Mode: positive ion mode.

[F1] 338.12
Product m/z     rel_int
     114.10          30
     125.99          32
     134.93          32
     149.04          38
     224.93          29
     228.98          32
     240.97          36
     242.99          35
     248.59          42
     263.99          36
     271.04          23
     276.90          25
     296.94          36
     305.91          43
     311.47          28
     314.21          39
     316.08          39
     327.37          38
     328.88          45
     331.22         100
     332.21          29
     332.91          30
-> Tentative composition C16H20NO7+. This scan alone may not settle the call. Elutes at 1.9 min.

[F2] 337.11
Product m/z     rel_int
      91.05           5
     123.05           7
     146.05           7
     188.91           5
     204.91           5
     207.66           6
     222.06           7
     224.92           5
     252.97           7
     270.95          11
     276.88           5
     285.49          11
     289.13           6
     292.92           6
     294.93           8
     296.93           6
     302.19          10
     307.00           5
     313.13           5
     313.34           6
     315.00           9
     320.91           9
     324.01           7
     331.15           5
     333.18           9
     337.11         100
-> Tentative composition C18H18NaO5+. This ion alone may not settle the call. Elutes at 2.9 min.

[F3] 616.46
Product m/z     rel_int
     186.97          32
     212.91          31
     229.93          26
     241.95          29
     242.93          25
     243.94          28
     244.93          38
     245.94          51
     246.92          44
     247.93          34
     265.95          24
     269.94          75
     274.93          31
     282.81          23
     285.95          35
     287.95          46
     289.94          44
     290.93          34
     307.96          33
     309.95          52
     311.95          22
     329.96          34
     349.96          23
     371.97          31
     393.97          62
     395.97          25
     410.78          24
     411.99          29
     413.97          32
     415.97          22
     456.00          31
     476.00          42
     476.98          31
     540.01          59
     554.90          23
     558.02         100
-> Composition C30H66NO11+; not identified further. This scan alone may not settle the call. Elutes at 4.9 min.

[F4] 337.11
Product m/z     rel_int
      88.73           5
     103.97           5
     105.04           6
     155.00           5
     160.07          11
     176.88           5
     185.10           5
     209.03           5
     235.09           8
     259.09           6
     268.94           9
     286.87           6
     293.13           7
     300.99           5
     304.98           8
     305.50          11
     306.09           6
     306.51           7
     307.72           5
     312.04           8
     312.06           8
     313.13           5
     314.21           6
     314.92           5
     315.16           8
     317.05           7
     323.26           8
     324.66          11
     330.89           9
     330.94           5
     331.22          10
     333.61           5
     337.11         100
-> Composition C18H18NaO5+; not identified further. This ion alone may not settle the call. Elutes at 4.7 min.

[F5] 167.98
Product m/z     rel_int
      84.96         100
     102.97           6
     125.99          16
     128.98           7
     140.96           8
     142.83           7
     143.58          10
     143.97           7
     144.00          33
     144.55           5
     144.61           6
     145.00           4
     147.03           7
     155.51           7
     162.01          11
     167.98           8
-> Likely inorganic or metal-containing ion. This scan alone may not settle the call. Elutes at 1.7 min.

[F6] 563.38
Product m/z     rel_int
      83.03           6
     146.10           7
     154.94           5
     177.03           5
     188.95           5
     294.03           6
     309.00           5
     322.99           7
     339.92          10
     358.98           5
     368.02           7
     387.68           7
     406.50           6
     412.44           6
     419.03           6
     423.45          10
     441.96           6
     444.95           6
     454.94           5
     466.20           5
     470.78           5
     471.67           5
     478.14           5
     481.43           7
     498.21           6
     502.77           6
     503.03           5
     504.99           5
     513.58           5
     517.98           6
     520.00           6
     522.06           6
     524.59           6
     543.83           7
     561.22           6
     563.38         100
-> Composition C27H56NaO10+; not identified further. This ion alone may not settle the call. Elutes at 4.5 min.

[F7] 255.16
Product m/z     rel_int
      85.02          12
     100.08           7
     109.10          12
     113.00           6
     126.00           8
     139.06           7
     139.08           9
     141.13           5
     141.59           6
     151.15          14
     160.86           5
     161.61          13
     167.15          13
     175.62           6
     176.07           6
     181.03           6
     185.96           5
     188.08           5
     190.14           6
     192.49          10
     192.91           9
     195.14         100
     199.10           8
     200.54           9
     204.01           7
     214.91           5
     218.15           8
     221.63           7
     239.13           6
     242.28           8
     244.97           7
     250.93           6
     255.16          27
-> Tentative composition C14H23O4+. This scan alone may not settle the call. Elutes at 4.3 min.

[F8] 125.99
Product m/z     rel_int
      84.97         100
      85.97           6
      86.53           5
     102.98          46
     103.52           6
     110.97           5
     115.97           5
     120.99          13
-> Likely calcium adduct ion: CaC3H4NO2+. This scan alone may not settle the call. Elutes at 3.4 min.

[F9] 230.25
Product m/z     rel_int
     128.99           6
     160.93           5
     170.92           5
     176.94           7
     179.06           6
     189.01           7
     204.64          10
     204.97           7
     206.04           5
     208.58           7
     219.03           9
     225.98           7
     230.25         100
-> Tentative composition C14H32NO+. This scan alone may not settle the call. Elutes at 4.6 min.

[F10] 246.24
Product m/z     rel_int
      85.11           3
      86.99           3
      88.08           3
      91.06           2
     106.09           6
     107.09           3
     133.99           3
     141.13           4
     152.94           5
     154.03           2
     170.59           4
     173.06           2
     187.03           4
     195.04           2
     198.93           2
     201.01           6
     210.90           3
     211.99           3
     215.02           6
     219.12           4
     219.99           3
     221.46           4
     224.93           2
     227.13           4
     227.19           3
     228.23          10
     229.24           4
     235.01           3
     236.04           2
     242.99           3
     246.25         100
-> Tentative composition C14H32NO2+. This scan alone may not settle the call. Elutes at 3.9 min.

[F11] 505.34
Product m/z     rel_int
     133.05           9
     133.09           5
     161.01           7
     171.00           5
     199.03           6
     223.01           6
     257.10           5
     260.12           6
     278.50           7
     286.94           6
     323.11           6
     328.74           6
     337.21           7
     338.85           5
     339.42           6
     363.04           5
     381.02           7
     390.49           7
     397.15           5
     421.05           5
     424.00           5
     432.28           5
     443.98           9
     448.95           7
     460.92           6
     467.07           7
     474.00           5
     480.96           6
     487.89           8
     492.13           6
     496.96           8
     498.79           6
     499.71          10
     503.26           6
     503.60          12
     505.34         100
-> Composition C24H50NaO9+; not identified further. This ion alone may not settle the call. Elutes at 4.2 min.

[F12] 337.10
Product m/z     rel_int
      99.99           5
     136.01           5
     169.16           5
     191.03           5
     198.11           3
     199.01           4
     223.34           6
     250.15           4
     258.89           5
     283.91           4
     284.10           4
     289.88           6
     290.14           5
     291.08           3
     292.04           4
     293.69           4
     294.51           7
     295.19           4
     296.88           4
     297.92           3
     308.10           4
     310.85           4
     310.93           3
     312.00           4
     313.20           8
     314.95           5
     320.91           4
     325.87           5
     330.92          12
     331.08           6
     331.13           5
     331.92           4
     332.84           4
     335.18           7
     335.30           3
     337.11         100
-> Composition C18H18NaO5+; not identified further. This ion alone may not settle the call. Elutes at 4.1 min.

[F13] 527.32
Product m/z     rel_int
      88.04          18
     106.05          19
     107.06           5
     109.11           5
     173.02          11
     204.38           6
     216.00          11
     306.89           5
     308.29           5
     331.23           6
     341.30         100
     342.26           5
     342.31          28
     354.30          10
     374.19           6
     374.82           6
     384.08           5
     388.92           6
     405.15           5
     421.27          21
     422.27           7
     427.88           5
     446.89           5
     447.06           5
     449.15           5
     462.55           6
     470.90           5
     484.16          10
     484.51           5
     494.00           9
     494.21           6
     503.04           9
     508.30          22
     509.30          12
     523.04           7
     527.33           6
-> A weak lead: LPS 18:0, C24H48NO9P, [M+H]+. The selected precursor is its M+1 isotope peak. Elutes at 5.1 min.

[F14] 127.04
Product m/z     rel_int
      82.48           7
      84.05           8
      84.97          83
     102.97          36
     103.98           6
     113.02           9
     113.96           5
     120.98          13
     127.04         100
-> Likely inorganic or metal-containing ion. This scan alone may not settle the call. Elutes at 1.5 min.

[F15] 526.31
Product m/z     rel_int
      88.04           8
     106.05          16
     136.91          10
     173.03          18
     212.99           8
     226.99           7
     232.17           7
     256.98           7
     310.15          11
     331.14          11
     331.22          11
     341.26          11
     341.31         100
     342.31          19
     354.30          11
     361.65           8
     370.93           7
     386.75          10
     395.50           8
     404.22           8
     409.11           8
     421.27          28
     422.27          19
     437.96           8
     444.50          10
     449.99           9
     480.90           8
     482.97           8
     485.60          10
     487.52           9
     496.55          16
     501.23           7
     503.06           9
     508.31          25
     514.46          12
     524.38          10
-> A weak lead: LPS 18:0, C24H48NO9P, [M+H]+. This scan alone may not settle the call. Elutes at 4.6 min.

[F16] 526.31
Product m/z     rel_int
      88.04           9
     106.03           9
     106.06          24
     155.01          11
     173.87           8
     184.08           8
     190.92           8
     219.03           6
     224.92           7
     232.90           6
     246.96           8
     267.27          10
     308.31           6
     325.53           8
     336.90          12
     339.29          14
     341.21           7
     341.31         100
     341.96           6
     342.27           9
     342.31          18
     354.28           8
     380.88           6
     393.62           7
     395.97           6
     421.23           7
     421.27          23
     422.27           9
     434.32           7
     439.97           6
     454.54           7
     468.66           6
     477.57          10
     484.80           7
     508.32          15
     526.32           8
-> Composition C24H49NO9P+; not identified further. This scan alone may not settle the call. Elutes at 5.1 min.

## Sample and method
Acquired on: impact
Method: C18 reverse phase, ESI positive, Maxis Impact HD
Run type: blank
Dataset: Malawi Legume Study
